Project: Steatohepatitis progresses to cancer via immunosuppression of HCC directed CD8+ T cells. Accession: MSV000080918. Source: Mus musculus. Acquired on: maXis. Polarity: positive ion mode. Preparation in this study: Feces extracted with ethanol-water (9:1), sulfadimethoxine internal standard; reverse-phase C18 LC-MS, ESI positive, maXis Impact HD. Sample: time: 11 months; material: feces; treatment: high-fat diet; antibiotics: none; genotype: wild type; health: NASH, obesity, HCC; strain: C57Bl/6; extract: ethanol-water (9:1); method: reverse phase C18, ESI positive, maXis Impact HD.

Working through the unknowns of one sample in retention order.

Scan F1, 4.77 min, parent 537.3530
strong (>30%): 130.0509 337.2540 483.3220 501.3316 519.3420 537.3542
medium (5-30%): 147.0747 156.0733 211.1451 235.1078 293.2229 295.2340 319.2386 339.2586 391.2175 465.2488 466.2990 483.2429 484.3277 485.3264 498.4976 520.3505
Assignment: The ion is C29H49N2O7+.

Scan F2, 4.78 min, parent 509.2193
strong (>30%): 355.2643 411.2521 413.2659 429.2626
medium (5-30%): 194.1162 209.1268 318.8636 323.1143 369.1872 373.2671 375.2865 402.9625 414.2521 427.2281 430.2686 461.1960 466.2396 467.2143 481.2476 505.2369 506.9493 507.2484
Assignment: The ion is C24H38NaO8S+. This scan alone may not settle the call.

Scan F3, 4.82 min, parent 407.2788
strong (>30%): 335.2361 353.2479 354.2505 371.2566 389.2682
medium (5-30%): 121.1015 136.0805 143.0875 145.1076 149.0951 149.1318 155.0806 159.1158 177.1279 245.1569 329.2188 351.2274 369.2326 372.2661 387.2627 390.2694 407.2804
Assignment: Ion C24H39O5+, likely [M+H]+ of C24H38O5; structure open.

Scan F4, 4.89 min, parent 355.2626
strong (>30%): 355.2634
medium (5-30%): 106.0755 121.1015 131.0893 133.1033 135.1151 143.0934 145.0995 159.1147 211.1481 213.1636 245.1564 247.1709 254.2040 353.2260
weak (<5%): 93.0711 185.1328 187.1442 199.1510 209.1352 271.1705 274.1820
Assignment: Best ion formula, uncertain: C24H35O2+. Possibly formed in the source.

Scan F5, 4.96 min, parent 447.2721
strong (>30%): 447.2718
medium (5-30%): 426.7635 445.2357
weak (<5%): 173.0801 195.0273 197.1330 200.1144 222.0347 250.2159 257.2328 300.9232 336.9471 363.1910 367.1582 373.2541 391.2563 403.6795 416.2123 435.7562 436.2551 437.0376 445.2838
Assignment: Best ion formula, uncertain: C24H40NaO6+. Another ion of the same compound would help confirm this.

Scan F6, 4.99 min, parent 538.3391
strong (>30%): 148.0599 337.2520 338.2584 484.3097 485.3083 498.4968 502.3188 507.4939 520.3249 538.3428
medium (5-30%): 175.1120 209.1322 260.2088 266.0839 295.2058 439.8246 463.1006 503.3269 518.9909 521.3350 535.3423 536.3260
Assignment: Precursor loses 2 H2O to 502.3188, 3 H2O to 484.3097.

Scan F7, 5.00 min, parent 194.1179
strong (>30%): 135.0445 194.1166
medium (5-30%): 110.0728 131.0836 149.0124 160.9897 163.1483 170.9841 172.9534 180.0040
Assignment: Precursor loses C3H9N to 135.0445.

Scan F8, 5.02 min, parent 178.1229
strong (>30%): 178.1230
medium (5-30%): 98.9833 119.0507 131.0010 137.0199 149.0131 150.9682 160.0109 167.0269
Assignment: The ion is C11H16NO+. This scan alone may not settle the call.

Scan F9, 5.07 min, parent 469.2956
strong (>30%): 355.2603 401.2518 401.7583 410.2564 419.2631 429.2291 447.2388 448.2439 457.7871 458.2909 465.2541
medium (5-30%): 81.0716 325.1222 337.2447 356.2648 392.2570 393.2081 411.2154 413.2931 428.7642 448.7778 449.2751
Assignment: Not annotated.

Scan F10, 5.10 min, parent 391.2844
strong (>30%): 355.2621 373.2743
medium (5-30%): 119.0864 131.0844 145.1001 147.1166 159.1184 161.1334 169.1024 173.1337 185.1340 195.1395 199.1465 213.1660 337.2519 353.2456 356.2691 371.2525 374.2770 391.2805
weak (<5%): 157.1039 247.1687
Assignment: The ion is C24H39O4+. This scan alone may not settle the call.

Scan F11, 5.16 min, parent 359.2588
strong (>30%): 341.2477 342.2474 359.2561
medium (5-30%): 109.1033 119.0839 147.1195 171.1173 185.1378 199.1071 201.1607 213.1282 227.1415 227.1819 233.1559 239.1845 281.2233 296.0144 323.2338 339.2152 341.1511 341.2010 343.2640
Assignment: Ion C23H35O3+, likely [M+H]+ of C23H34O3; structure open.
Annotated peaks: 171.1173 C13H15+ | 213.1282 C15H17O+ | 341.2477 C23H33O2+ | 359.2561 precursor

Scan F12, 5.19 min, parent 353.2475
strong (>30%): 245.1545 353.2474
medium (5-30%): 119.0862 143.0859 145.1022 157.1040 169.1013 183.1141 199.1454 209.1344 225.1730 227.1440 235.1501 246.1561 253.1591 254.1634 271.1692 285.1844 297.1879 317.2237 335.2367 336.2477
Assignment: The ion is C24H33O2+. This scan alone may not settle the call.

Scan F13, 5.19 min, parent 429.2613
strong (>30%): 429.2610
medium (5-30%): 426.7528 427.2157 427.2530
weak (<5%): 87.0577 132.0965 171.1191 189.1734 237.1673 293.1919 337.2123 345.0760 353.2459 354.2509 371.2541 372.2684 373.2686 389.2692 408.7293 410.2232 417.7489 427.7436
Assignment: Best ion formula, uncertain: C24H38NaO5+.

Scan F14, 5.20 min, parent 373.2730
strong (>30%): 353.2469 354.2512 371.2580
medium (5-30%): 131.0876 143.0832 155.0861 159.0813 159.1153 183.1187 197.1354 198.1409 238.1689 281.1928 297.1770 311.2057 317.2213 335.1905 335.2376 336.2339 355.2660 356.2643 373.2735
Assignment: Best ion formula, uncertain: C24H37O3+.

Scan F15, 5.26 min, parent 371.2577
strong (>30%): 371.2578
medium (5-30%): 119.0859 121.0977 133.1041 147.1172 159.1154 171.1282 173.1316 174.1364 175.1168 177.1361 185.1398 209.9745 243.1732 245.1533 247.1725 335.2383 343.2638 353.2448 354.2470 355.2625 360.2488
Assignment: The ion is C24H35O3+. Possibly formed in the source.

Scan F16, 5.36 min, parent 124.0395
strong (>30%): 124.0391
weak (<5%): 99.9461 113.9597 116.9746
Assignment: Best ion formula, uncertain: C6H6NO2+.

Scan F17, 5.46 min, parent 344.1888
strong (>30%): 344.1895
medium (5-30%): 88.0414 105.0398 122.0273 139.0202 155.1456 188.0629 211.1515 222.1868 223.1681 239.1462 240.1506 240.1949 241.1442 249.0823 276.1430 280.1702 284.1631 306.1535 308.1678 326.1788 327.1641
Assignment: Best ion formula, uncertain: C17H30NO4S+. This scan alone may not settle the call.

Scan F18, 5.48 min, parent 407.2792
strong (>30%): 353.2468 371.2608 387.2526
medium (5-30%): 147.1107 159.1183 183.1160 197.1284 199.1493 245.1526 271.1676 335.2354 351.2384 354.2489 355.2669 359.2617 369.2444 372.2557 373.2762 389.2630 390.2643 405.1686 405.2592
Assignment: Ion C24H39O5+, likely [M+H]+ of C24H38O5; structure open.

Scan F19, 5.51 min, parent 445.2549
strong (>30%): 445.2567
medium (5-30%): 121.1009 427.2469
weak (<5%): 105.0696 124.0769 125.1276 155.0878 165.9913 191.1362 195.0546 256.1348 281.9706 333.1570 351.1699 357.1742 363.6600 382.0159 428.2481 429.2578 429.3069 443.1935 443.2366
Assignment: Best ion formula, uncertain: C24H38NaO6+. This scan alone may not settle the call.

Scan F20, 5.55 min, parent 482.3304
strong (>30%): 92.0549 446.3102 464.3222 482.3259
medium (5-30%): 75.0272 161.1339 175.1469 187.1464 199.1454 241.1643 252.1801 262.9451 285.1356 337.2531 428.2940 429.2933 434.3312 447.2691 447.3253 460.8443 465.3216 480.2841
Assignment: Precursor loses H2O to 464.3222, 2 H2O to 446.3102.

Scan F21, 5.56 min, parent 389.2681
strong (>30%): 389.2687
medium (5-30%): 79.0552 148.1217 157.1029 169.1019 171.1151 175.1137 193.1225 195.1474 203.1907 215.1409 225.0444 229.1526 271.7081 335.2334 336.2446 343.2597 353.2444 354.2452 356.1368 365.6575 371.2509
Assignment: Best ion formula, uncertain: C24H37O4+.

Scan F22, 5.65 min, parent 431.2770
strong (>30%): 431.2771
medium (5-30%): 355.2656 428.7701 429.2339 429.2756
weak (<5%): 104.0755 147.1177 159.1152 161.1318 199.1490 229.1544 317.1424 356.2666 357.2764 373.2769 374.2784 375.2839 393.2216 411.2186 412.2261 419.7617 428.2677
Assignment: Best ion formula, uncertain: C24H40NaO5+.
